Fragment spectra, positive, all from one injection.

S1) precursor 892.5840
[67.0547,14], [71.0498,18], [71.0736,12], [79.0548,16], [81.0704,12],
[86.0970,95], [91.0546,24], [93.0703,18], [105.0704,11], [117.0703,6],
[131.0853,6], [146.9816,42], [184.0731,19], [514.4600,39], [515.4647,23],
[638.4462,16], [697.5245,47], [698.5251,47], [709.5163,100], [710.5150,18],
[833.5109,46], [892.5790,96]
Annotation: Fragments with one fitting formula: 117.0703 C9H9+, 105.0704 C8H9+, 93.0703 C7H9+, 91.0546 C7H7+, 86.0970 C5H12N+, 81.0704 C6H9+, 79.0548 C6H7+, 71.0498 C4H7O+, 67.0547 C5H7+. Possible markers: 91.0546 (benzyl or tropylium). No confident formula. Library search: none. Retention 641 s.

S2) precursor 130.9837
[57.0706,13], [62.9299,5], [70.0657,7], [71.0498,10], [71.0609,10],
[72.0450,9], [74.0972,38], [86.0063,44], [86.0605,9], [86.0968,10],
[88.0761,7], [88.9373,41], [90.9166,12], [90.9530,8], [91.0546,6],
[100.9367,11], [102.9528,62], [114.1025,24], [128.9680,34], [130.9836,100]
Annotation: Mass differences fit C2H4 to 102.9528, C3H6 to 88.9373. No confident formula. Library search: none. Retention 644 s.

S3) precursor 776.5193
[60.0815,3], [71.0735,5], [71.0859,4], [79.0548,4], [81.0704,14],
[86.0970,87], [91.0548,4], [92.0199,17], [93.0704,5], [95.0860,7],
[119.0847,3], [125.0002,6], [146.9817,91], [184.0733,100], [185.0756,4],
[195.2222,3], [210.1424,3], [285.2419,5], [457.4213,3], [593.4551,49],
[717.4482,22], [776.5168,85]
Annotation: Mass differences fit C3H9N to 717.4482. Fragments with one fitting formula: 95.0860 C7H11+, 86.0970 C5H12N+, 81.0704 C6H9+. No confident formula. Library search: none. Retention 663 s.

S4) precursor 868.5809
[67.0549,25] [C5H7+], [71.0498,26] [C4H7O+], [79.0549,13] [C6H7+], [86.0971,92] [C5H12N+], [91.0546,24] [C7H7+],
[95.0860,6] [C7H11+], [105.0704,7] [C8H9+], [117.0695,9] [C9H9+], [146.9815,27] [C2H5NaO4P+], [184.0731,47],
[351.2874,10] [C20H40NaO3+], [374.9412,6], [425.7842,7], [439.1115,7], [448.7169,6],
[619.4132,7], [681.3823,8], [685.5140,100], [686.5204,10], [809.4961,33],
[822.2966,7], [868.5821,76] [C49H84NNaO8P+ (precursor)]
Annotation: Ion formula probably C49H84NNaO8P+. Retention 668 s.

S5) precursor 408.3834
[71.0863,3], [82.0656,2], [85.1018,2], [89.0601,3], [95.0860,2],
[98.0603,3], [110.0603,100] [C6H8NO+], [195.1225,2], [215.0020,2], [217.0185,2],
[376.3568,85], [377.3601,9], [408.3825,16] [C26H50NO2+ (precursor)]
Annotation: Ion formula probably C26H50NO2+. Confidence 0.76. Retention 683 s.

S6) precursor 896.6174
[86.0970,21] [C5H12N+], [124.9999,11] [C2H6O4P+], [184.0732,100] [C5H15NO4P+], [896.6160,10] [C53H87NO8P+ (precursor)]
Annotation: Ion formula probably C53H87NO8P+. This scan alone may not settle the call. Confidence 0.77. Retention 695 s.

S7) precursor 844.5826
[67.0550,20] [C5H7+], [71.0499,42] [C4H7O+], [71.0736,12], [79.0548,14] [C6H7+], [81.0704,12] [C6H9+],
[86.0970,78] [C5H12N+], [91.0548,22] [C7H7+], [92.0231,15], [93.0703,6] [C7H9+], [95.0861,5] [C7H11+],
[105.0703,14] [C8H9+], [107.0859,4] [C8H11+], [119.0856,10] [C9H11+], [129.0699,6] [C10H9+], [131.0856,13] [C10H11+],
[146.9816,26] [C2H5NaO4P+], [184.0732,42], [327.2888,13], [661.5176,93], [662.5177,19],
[785.5067,31], [844.5859,100] [C47H84NNaO8P+ (precursor)]
Annotation: Ion formula probably C47H84NNaO8P+. Retention 759 s.

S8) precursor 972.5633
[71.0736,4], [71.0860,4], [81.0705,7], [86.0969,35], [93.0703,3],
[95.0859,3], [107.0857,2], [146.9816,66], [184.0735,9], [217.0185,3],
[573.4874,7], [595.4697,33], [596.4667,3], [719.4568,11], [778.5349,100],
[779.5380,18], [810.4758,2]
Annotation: Fragments with one fitting formula: 86.0969 C5H12N+, 81.0705 C6H9+. No confident formula. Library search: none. Retention 766 s.

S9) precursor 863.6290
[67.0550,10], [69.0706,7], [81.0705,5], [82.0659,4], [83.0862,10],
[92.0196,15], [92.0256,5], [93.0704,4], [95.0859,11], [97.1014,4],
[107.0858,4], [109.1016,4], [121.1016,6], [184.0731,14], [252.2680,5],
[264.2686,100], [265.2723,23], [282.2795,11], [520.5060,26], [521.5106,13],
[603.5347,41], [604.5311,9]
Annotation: A weak lead: Hex2Cer 34:1;O2, C46H87NO13, [M+H]+. The selected precursor is its M+1 isotope peak. Confidence 0.64. Retention 813 s.

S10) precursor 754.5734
[60.0814,4], [86.0970,23] [C5H12N+], [104.1074,2], [124.9999,10] [C2H6O4P+], [146.9817,10],
[184.0732,100] [C5H15NO4P+], [185.0764,4]
Annotation: Ion formula probably C43H81NO7P+. Confidence 0.66. Retention 813 s.

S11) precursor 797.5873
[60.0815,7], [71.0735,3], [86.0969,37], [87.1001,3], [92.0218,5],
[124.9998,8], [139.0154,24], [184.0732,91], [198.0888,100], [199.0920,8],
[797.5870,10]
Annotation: Ion formula probably C45H83NO8P+. Retention 817 s.

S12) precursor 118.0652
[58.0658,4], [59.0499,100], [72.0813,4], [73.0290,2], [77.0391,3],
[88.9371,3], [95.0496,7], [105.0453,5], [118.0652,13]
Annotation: Ion formula probably C8H8N+. This spectrum alone may not be enough to confirm it. Much of the strong signal is not assigned to this ion. Retention 822 s.

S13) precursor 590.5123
[67.0549,70] [C5H7+], [69.0707,17] [C5H9+], [79.0548,11] [C6H7+], [81.0705,100] [C6H9+], [83.0860,12] [C6H11+],
[92.0230,10], [93.0704,16] [C7H9+], [95.0860,90] [C7H11+], [107.0860,12] [C8H11+], [109.1014,32] [C8H13+],
[119.0857,8] [C9H11+], [121.1012,16] [C9H13+], [123.1168,22] [C9H15+], [131.0854,9] [C10H11+], [135.1168,9] [C10H15+],
[137.1325,14] [C10H17+], [149.1324,10] [C11H17+], [173.1326,12] [C13H17+], [279.2313,67], [293.2474,44],
[573.4852,29], [574.4893,8]
Annotation: Likely formula C37H64O4 ([M+NH4]+, ion C37H68NO4+). Confidence 0.87. Retention 855 s.

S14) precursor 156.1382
[58.0659,100] [C3H8N+ (loss of C6H10O)], [70.0658,4], [81.0704,2], [92.0230,6], [96.0811,9] [C6H10N+ (loss of C3H8O)],
[98.0969,58] [C6H12N+ (loss of C3H6O)], [156.1382,64] [C9H18NO+ (precursor)]
Annotation: Tentatively Triacetonamine, CC1(C)CC(=O)CC(C)(C)N1 (C9H17NO, [M+H]+). Confidence 0.66. Retention 869 s.
Possible structures for C9H17NO [M+H]+ (probability): Triacetonamine, CC1(C)CC(=O)CC(C)(C)N1 (0.66) | other (0.34)

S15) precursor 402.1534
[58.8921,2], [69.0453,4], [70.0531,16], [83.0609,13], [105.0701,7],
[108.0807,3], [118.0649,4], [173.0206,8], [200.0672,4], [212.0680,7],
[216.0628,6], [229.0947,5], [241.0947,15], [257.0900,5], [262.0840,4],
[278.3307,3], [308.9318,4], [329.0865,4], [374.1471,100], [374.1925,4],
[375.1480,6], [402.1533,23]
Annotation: Fragments with one fitting formula: 105.0701 C8H9+, 83.0609 C4H7N2+. No confident formula. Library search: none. Retention 876 s.

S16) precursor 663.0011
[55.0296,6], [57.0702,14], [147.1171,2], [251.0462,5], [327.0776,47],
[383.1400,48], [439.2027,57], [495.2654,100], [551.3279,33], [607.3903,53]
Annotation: Fragments with one fitting formula: 57.0702 C4H9+, 55.0296 C2H3N2+. No confident formula. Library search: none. Retention 896 s.

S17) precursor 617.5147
[67.0549,30] [C5H7+], [69.0706,19] [C5H9+], [79.0548,12] [C6H7+], [81.0704,41] [C6H9+], [83.0861,16] [C6H11+],
[93.0703,22] [C7H9+], [95.0860,36] [C7H11+], [97.1016,10] [C7H13+], [105.0701,8] [C8H9+], [107.0859,14] [C8H11+],
[109.1014,21] [C8H13+], [119.0855,10] [C9H11+], [121.1013,15] [C9H13+], [123.1169,9] [C9H15+], [133.1012,8] [C10H13+],
[135.1168,13] [C10H15+], [145.1010,8] [C11H13+], [261.2215,8] [C18H29O+], [335.2581,7] [C21H35O3+], [339.2894,10] [C21H39O3+],
[599.5024,16], [617.5133,100] [C39H69O5+ (precursor)]
Annotation: Ion formula probably C39H69O5+. Confidence 0.70. Retention 900 s.

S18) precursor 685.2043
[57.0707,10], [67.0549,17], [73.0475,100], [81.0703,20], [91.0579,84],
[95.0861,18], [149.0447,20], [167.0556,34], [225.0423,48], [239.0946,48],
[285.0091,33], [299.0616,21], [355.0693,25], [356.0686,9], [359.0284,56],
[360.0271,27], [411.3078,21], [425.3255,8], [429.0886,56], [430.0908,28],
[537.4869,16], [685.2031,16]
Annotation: Reads as siloxane background ion. Confidence 0.95. Retention 927 s.

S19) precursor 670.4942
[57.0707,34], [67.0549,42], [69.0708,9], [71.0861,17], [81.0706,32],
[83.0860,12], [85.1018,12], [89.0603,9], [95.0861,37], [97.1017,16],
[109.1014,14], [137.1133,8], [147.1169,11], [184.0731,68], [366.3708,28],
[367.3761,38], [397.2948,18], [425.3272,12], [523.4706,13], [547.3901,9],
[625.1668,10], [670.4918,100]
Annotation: Fragments with one fitting formula: 147.1169 C11H15+, 109.1014 C8H13+, 97.1017 C7H13+, 95.0861 C7H11+, 89.0603 C4H9O2+, 85.1018 C6H13+, 83.0860 C6H11+, 81.0706 C6H9+, 71.0861 C5H11+, 67.0549 C5H7+. No confident formula. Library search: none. Retention 933 s.

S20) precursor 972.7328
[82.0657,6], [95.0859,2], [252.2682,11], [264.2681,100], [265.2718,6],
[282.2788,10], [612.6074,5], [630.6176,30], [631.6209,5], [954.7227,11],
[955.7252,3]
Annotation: The ion is C54H102NO13+. Retention 948 s.

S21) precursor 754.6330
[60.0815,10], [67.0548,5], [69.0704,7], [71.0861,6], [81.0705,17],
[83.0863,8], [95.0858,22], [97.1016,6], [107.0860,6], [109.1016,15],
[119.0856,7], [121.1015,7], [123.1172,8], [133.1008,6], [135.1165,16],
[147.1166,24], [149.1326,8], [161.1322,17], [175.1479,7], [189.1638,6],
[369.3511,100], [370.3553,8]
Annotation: Fragments with one fitting formula: 149.1326 C11H17+, 123.1172 C9H15+, 121.1015 C9H13+, 119.0856 C9H11+, 109.1016 C8H13+, 107.0860 C8H11+, 97.1016 C7H13+, 95.0858 C7H11+, 83.0863 C6H11+, 81.0705 C6H9+, 71.0861 C5H11+, 69.0704 C5H9+. No confident formula. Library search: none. Retention 961 s.

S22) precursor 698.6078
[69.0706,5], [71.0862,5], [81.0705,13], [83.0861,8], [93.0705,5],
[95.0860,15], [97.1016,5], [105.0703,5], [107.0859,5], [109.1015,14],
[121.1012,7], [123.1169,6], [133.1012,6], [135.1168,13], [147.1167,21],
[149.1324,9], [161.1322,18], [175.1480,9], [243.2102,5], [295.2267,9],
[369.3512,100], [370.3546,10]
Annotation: Likely formula C45H76O4 ([M+NH4]+, ion C45H80NO4+). Retention 963 s.

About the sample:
Sample origin: Homo sapiens
Instrument: Q-Exactive MS
Study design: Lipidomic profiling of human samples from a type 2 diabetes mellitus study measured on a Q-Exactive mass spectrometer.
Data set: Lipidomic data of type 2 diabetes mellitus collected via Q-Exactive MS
Tags: metabolomics
Accession: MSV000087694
